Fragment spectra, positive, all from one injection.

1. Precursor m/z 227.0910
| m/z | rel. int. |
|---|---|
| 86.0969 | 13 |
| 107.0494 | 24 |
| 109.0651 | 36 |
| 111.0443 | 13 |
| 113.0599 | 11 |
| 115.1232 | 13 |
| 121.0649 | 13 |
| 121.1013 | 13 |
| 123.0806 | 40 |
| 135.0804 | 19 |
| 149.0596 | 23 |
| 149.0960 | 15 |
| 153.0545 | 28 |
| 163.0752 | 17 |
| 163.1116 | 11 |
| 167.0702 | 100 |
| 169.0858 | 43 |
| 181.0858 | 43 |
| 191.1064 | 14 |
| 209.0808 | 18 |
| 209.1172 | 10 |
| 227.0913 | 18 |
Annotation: Losses from the precursor: H2O to 209.0808, CH2O2 to 181.0858, C2H4O2 to 167.0702, CH2O2 + H2O to 163.0752. Low-mass fragments fit 153.0545 C8H9O3+, 149.0960 C10H13O+, 135.0804 C9H11O+, 123.0806 C8H11O+, 121.1013 C9H13+, 121.0649 C8H9O+, 113.0599 C6H9O2+, 111.0443 C6H7O2+, 109.0651 C7H9O+, 107.0494 C7H7O+. Formula: undetermined. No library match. Retention time: 198 s.

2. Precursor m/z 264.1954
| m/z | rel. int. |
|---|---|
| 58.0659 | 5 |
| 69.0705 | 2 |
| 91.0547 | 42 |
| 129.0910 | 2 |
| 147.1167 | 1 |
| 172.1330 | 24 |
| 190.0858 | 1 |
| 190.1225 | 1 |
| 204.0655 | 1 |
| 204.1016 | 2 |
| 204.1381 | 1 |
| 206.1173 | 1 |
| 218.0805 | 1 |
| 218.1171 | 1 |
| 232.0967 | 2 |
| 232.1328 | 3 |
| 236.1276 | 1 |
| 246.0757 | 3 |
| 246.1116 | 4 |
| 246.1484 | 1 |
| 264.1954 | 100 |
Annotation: C16H26NO2+; most likely C16H26NO2 as [M]+. No structure assigned. Retention time: 226 s.
Structure candidates, most likely first: COC(=O)CCCCC[N+](C)(C)Cc1ccccc1 as [M]+ (in silico) (0.21) | methyl 6-[benzyl(ethyl)amino]hexanoate, CCN(CCCCCC(=O)OC)Cc1ccccc1 as [M+H]+ (0.09) | something else (0.70)
Peak assignments: 264.1954 = C16H26NO2+ (precursor) | 172.1330 = C9H18NO2+ loss of C7H8 | 129.0910 = C7H13O2+ | 91.0547 = C7H7+ | 69.0705 = C5H9+ | 58.0659 = C3H8N+

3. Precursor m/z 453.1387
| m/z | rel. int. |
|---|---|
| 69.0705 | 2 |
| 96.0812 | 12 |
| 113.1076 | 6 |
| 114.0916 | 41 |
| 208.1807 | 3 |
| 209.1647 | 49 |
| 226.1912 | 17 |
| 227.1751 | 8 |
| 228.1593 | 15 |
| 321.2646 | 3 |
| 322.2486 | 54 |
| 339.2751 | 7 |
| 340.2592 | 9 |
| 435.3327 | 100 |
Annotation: Low-mass fragments fit 114.0916 C6H12NO+, 113.1076 C6H13N2+, 96.0812 C6H10N+. Formula: undetermined. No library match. Retention time: 205 s.

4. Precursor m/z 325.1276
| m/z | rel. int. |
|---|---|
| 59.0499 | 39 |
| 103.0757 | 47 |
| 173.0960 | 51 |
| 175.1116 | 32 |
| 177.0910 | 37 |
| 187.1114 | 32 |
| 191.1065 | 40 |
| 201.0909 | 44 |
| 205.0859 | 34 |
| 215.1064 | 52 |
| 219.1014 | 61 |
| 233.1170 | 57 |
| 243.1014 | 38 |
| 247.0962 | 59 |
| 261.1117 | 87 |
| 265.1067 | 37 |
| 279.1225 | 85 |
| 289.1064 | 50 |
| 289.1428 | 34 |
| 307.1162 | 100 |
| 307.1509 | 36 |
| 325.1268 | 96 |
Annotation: Losses from the precursor: 2 H2O to 289.1064, CH2O2 to 279.1225, C2H4O2 to 265.1067, CH2O2 + H2O to 261.1117. Low-mass fragments fit 173.0960 C12H13O+, 103.0757 C5H11O2+. Formula: undetermined. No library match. Retention time: 243 s.

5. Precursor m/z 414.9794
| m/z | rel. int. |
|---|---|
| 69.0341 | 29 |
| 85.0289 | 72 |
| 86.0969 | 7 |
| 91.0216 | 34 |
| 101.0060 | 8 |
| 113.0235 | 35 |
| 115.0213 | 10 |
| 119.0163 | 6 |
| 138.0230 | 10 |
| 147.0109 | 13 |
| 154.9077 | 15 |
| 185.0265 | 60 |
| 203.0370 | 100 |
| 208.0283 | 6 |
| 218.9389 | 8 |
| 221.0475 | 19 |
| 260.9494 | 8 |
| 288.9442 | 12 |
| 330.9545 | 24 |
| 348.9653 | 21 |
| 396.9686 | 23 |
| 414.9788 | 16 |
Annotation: Low-mass fragments fit 113.0235 C5H5O3+, 86.0969 C5H12N+, 85.0289 C4H5O2+, 69.0341 C4H5O+. Formula: undetermined. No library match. Retention time: 220 s.

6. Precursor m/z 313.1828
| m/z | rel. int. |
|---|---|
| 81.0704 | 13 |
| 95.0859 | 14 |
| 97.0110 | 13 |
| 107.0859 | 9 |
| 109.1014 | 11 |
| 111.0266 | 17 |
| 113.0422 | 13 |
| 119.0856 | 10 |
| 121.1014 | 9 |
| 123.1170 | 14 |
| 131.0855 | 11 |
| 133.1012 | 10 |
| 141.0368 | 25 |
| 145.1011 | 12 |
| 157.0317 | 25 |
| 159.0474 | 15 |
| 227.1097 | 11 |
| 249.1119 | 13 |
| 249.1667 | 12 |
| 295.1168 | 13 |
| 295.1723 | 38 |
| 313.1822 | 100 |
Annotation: Losses from the precursor: H2O to 295.1723, CH2O2 + H2O to 249.1667. Tentative formulas, best first: C17H29O3S+, score 0.90. Assuming C17H29O3S+: peaks explained: 249.1667 C16H25S+, 227.1097 C12H19O2S+, 159.0474 C7H11O2S+, 157.0317 C7H9O2S+, 145.1011 C11H13+, 141.0368 C7H9OS+, 133.1012 C10H13+, 131.0855 C10H11+, 123.1170 C9H15+, 121.1014 C9H13+, 119.0856 C9H11+, 113.0422 C6H9S+, 111.0266 C6H7S+, 109.1014 C8H13+, 107.0859 C8H11+, 97.0110 C5H5S+, 95.0859 C7H11+, 81.0704 C6H9+. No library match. Retention time: 215 s.

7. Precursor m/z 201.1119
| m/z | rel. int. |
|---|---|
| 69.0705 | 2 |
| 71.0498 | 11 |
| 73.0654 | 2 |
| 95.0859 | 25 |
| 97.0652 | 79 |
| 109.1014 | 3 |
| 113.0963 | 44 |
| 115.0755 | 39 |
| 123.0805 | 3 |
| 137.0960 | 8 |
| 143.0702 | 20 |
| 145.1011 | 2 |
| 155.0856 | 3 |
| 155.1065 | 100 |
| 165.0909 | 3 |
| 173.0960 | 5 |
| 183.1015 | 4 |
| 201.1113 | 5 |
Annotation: C10H17O4+; most likely C10H16O4 as [M+H]+. No structure assigned. Retention time: 227 s.
Peak assignments: 201.1113 = C10H17O4+ (precursor) | 155.1065 = C9H15O2+ loss of CH2O2 | 143.0702 = C7H11O3+ loss of C3H6O | 137.0960 = C9H13O+ loss of CH2O2 + H2O | 115.0755 = C6H11O2+ loss of C4H6O2 | 113.0963 = C7H13O+ loss of C3H4O3 | 97.0652 = C6H9O+ | 95.0859 = C7H11+ | 71.0498 = C4H7O+

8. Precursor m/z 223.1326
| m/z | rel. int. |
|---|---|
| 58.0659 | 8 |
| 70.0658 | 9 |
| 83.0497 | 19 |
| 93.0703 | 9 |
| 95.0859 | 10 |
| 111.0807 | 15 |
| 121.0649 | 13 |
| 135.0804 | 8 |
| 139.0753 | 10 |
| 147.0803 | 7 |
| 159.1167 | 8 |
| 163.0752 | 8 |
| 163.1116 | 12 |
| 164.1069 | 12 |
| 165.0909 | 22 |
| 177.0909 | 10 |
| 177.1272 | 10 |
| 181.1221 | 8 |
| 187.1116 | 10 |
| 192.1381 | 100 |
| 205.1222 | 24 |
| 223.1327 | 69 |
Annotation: The ion is C13H19O3+. Possibly formed in the source. Retention time: 244 s.
Peak assignments: 223.1327 = C13H19O3+ (precursor) | 205.1222 = C13H17O2+ loss of H2O | 187.1116 = C13H15O+ loss of 2 H2O | 181.1221 = C11H17O2+ loss of C2H2O | 177.1272 = C12H17O+ loss of CH2O2 | 177.0909 = C11H13O2+ loss of C2H6O | 165.0909 = C10H13O2+ loss of C3H6O | 163.1116 = C11H15O+ loss of C2H4O2 | 163.0752 = C10H11O2+ loss of C3H8O | 159.1167 = C12H15+ loss of CH2O2 + H2O | 147.0803 = C10H11O+ loss of C3H8O2 | 139.0753 = C8H11O2+ loss of C5H8O | 135.0804 = C9H11O+ loss of C4H8O2 | 121.0649 = C8H9O+ | 111.0807 = C7H11O+ | 95.0859 = C7H11+ | 93.0703 = C7H9+ | 83.0497 = C5H7O+

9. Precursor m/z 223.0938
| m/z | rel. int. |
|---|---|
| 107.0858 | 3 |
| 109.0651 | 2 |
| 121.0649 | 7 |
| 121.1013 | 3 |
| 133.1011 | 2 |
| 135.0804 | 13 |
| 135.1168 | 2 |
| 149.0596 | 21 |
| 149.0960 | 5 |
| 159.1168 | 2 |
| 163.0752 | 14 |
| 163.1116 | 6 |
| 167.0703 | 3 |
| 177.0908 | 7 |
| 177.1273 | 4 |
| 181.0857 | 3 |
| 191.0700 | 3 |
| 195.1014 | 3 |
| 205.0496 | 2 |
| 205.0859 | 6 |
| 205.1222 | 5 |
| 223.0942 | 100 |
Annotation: C10H16NaO4+; most likely C10H16O4 as [M+Na]+. No structure assigned. Retention time: 227 s.
Peak assignments: 223.0942 = C10H16NaO4+ (precursor) | 181.0857 = C10H13O3+ loss of H3NaO | 167.0703 = C9H11O3+ loss of CH5NaO | 163.0752 = C10H11O2+ loss of H5NaO2 | 149.0960 = C10H13O+ loss of H3NaO3 | 149.0596 = C9H9O2+ loss of CH7NaO2 | 135.0804 = C9H11O+ loss of CH5NaO3 | 121.1013 = C9H13+ | 121.0649 = C8H9O+ | 109.0651 = C7H9O+ | 107.0858 = C8H11+

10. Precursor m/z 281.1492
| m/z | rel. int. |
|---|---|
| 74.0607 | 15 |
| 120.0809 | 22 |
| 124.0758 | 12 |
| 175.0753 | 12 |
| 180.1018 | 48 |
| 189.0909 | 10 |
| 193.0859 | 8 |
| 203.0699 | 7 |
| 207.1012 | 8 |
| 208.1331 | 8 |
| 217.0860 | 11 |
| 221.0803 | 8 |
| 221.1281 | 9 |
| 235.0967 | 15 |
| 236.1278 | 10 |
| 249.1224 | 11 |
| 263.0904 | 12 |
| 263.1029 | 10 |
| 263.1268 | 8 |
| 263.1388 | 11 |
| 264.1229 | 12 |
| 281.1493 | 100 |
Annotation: C14H21N2O4+; most likely C14H20N2O4 as [M+H]+. No structure assigned. Retention time: 193 s.
Peak assignments: 281.1493 = C14H21N2O4+ (precursor) | 264.1229 = C14H18NO4+ loss of NH3 | 263.1388 = C14H19N2O3+ loss of H2O | 236.1278 = C13H18NO3+ loss of CH3NO | 235.0967 = C13H15O4+ loss of CH6N2 | 221.1281 = C12H17N2O2+ loss of C2H4O2 | 221.0803 = C12H13O4+ loss of C2H8N2 | 217.0860 = C13H13O3+ loss of CH8N2O | 208.1331 = C12H18NO2+ loss of C2H3NO2 | 207.1012 = C12H15O3+ loss of C2H6N2O | 203.0699 = C12H11O3+ loss of C2H10N2O | 193.0859 = C11H13O3+ loss of C3H8N2O | 189.0909 = C12H13O2+ loss of C2H8N2O2 | 180.1018 = C10H14NO2+ | 175.0753 = C11H11O2+ | 124.0758 = C7H10NO+ | 120.0809 = C8H10N+ | 74.0607 = C3H8NO+

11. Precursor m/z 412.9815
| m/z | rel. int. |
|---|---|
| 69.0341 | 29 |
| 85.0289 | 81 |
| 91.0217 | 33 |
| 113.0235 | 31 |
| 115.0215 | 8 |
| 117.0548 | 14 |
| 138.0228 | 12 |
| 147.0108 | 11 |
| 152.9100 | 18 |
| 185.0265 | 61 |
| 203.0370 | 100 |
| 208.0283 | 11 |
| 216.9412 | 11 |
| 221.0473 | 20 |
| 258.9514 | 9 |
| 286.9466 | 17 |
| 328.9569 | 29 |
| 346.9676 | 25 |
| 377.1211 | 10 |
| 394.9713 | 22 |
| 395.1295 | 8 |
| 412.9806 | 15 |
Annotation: Likely metal adduct ion. Retention time: 221 s.

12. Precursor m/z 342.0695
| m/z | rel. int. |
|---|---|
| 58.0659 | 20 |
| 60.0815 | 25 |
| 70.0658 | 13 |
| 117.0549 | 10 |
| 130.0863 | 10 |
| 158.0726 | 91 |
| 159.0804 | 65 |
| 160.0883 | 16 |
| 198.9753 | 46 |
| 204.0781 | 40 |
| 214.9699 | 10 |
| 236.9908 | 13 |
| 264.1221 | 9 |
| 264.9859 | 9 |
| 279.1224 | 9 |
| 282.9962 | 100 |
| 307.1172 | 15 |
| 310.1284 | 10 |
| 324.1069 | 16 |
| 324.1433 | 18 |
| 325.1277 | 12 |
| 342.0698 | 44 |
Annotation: Tentative composition C15H21BrNO3+. Retention time: 213 s.
Peak assignments: 342.0698 = C15H21BrNO3+ (precursor) | 282.9962 = C12H12BrO3+ loss of C3H9N | 264.9859 = C12H10BrO2+ loss of C3H11NO | 236.9908 = C11H10BrO+ | 214.9699 = C8H8BrO2+ | 204.0781 = C12H12O3+• | 198.9753 = C8H8BrO+ | 160.0883 = C11H12O+• | 159.0804 = C11H11O+ | 158.0726 = C11H10O+• | 130.0863 = C6H12NO2+ | 117.0549 = C5H9O3+ | 70.0658 = C4H8N+ | 60.0815 = C3H10N+ | 58.0659 = C3H8N+

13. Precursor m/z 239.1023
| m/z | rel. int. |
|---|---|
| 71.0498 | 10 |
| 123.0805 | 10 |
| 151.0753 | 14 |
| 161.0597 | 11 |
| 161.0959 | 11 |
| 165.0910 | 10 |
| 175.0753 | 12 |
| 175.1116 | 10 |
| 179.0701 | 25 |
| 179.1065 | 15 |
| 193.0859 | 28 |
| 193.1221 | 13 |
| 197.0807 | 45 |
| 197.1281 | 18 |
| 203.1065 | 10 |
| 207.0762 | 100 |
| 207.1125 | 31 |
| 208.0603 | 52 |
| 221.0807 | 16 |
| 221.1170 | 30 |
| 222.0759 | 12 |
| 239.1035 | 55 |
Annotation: C11H15N2O4+; most likely C11H14N2O4 as [M+H]+. No structure assigned. Retention time: 218 s.
Peak assignments: 239.1035 = C11H15N2O4+ (precursor) | 222.0759 = C11H12NO4+ loss of NH3 | 208.0603 = C10H10NO4+ loss of CH5N | 207.0762 = C10H11N2O3+ loss of CH4O | 197.0807 = C10H13O4+ loss of CH2N2 | 179.0701 = C10H11O3+ loss of CH4N2O | 165.0910 = C10H13O2+ loss of CH2N2O2 | 161.0597 = C10H9O2+ loss of CH6N2O2 | 151.0753 = C9H11O2+ loss of C2H4N2O2 | 123.0805 = C8H11O+ | 71.0498 = C4H7O+

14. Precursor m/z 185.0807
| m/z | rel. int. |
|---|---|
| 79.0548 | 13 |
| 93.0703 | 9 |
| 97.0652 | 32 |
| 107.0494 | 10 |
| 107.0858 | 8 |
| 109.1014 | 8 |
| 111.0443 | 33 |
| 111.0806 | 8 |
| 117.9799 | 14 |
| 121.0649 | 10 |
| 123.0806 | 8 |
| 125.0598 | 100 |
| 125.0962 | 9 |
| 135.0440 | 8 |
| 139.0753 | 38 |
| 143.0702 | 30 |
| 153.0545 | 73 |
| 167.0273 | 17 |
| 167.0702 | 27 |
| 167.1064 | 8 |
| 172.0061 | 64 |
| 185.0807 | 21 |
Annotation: C9H13O4+; most likely C9H12O4 as [M+H]+. No structure assigned. Retention time: 192 s.
Peak assignments: 185.0807 = C9H13O4+ (precursor) | 167.0702 = C9H11O3+ loss of H2O | 153.0545 = C8H9O3+ loss of CH4O | 143.0702 = C7H11O3+ loss of C2H2O | 139.0753 = C8H11O2+ loss of CH2O2 | 135.0440 = C8H7O2+ loss of CH6O2 | 125.0598 = C7H9O2+ loss of C2H4O2 | 123.0806 = C8H11O+ loss of CH2O3 | 121.0649 = C8H9O+ loss of CH2O2 + H2O | 111.0806 = C7H11O+ loss of C2H2O3 | 111.0443 = C6H7O2+ loss of C3H6O2 | 107.0858 = C8H11+ loss of CH2O4 | 107.0494 = C7H7O+ loss of C2H6O3 | 97.0652 = C6H9O+ loss of C3H4O3 | 93.0703 = C7H9+ loss of C2H4O4 | 79.0548 = C6H7+

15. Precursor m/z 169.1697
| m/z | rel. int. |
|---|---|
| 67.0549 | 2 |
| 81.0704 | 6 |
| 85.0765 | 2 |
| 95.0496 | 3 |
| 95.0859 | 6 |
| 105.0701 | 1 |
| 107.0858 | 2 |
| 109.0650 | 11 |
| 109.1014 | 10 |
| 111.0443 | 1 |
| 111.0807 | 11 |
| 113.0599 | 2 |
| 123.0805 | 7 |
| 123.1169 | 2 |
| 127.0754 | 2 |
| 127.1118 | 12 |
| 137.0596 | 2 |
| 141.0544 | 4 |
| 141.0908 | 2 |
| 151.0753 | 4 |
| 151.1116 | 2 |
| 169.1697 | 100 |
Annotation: Low-mass fragments fit 123.1169 C9H15+, 109.1014 C8H13+, 95.0859 C7H11+, 85.0765 C4H9N2+, 81.0704 C6H9+. Formula: undetermined. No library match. Retention time: 236 s.

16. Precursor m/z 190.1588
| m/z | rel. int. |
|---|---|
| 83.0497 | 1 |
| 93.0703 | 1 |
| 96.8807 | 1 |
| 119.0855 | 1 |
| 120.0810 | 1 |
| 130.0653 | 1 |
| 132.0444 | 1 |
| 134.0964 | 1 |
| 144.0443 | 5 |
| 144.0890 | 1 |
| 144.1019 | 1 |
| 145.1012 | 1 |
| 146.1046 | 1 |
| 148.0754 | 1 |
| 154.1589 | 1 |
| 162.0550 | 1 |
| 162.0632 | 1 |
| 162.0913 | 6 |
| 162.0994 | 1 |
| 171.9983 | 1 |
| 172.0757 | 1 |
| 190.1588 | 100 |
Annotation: Losses from the precursor: C2H7N to 145.1012, C4H8 to 134.0964. Low-mass fragments fit 145.1012 C11H13+, 134.0964 C9H12N+, 120.0810 C8H10N+, 119.0855 C9H11+, 93.0703 C7H9+. Formula: undetermined. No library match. Retention time: 220 s.

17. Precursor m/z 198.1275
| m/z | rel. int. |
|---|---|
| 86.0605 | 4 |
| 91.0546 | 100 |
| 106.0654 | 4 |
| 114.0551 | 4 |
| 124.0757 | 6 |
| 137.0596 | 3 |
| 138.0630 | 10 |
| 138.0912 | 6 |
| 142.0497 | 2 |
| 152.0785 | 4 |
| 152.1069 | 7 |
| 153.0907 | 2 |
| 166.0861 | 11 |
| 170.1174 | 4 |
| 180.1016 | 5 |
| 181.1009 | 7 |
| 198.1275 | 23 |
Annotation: Tentative composition C14H16N+. This spectrum alone may not be enough to confirm it. Retention time: 222 s.
Peak assignments: 198.1275 = C14H16N+ (precursor) | 181.1009 = C14H13+ loss of NH3 | 106.0654 = C7H8N+ loss of C7H8 | 91.0546 = C7H7+

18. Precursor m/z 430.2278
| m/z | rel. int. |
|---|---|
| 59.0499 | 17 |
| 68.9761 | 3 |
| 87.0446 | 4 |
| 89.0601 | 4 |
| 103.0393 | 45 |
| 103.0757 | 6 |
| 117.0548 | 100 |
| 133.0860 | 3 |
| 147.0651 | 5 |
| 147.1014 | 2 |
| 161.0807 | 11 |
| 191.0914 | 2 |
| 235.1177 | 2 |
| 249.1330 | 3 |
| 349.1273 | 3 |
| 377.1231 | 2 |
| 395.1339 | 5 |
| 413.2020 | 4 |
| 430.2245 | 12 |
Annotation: [M+NH4]+ of C17H32O11, probably COC(=O)COCCOCCOCCOCCOCCOCCOCC(=O)O. Likely class: Carboxylic acids and derivatives. Retention time: 223 s.
Structure candidates for C17H32O11 [M+NH4]+, most likely first: COC(=O)COCCOCCOCCOCCOCCOCCOCC(=O)O (0.73) | something else (0.27)
Peak assignments: 430.2245 = C17H36NO11+ (precursor) | 161.0807 = C7H13O4+ | 147.0651 = C6H11O4+ | 117.0548 = C5H9O3+ | 103.0757 = C5H11O2+ | 103.0393 = C4H7O3+ | 89.0601 = C4H9O2+ | 59.0499 = C3H7O+

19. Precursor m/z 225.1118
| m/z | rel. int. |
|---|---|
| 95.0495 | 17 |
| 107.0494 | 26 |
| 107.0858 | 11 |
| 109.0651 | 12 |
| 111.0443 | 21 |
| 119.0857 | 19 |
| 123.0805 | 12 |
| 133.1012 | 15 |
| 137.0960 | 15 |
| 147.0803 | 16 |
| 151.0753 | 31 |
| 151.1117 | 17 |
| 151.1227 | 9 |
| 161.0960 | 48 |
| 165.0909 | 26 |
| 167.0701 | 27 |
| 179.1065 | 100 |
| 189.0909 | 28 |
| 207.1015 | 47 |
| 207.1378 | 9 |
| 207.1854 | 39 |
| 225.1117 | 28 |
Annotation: C12H17O4+; most likely C12H16O4 as [M+H]+. No structure assigned. Retention time: 238 s.
Peak assignments: 225.1117 = C12H17O4+ (precursor) | 207.1015 = C12H15O3+ loss of H2O | 189.0909 = C12H13O2+ loss of 2 H2O | 179.1065 = C11H15O2+ loss of CH2O2 | 167.0701 = C9H11O3+ loss of C3H6O | 165.0909 = C10H13O2+ loss of C2H4O2 | 161.0960 = C11H13O+ loss of CH2O2 + H2O | 151.1117 = C10H15O+ loss of C2H2O3 | 151.0753 = C9H11O2+ loss of C3H6O2 | 147.0803 = C10H11O+ loss of C2H6O3 | 137.0960 = C9H13O+ loss of C3H4O3 | 133.1012 = C10H13+ loss of C2H4O4 | 123.0805 = C8H11O+ | 119.0857 = C9H11+ | 111.0443 = C6H7O2+ | 109.0651 = C7H9O+ | 107.0858 = C8H11+ | 107.0494 = C7H7O+ | 95.0495 = C6H7O+

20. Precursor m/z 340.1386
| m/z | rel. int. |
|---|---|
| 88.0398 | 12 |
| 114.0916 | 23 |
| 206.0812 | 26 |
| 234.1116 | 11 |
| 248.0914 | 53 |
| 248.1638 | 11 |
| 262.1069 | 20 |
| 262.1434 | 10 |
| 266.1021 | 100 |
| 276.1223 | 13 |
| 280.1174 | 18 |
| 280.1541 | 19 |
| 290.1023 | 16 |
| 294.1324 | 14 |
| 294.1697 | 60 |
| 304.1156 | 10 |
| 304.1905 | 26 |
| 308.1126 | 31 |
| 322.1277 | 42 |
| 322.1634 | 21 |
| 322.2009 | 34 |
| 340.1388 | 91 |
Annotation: The ion is C16H22NO7+. Retention time: 213 s.

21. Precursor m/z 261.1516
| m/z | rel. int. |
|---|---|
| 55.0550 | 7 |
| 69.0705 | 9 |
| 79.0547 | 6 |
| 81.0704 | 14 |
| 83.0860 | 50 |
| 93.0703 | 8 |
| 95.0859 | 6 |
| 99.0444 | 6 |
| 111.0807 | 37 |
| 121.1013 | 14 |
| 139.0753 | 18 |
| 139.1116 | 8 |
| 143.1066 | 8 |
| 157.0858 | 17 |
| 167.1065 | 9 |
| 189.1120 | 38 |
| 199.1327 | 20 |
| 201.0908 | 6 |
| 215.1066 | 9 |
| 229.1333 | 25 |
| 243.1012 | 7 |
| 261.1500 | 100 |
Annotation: Low-mass fragments fit 157.0858 C8H13O3+, 143.1066 C8H15O2+, 111.0807 C7H11O+, 99.0444 C5H7O2+, 95.0859 C7H11+, 83.0860 C6H11+, 81.0704 C6H9+. Formula: undetermined. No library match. Retention time: 214 s.

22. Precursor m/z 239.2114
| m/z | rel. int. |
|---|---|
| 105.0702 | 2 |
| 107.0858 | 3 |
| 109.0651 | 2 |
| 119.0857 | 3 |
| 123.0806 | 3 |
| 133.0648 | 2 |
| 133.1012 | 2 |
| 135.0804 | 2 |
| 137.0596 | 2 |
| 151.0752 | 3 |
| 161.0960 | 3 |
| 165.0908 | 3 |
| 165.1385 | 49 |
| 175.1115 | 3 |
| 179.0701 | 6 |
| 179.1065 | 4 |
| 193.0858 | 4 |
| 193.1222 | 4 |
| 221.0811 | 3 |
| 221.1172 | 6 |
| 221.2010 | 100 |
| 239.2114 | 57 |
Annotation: C14H27N2O+; most likely C14H26N2O as [M+H]+. No structure assigned. Retention time: 239 s.
Peak assignments: 239.2114 = C14H27N2O+ (precursor) | 221.2010 = C14H25N2+ loss of H2O | 165.1385 = C10H17N2+ loss of C4H10O

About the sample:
Source given for the study: environmental samples
MS platform: QExactive+
Treatment: DOM plus high algal extract (45 ug)
Material: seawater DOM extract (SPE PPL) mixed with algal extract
Project: DOM LCMS Interlab Ring Trial - Lab 9
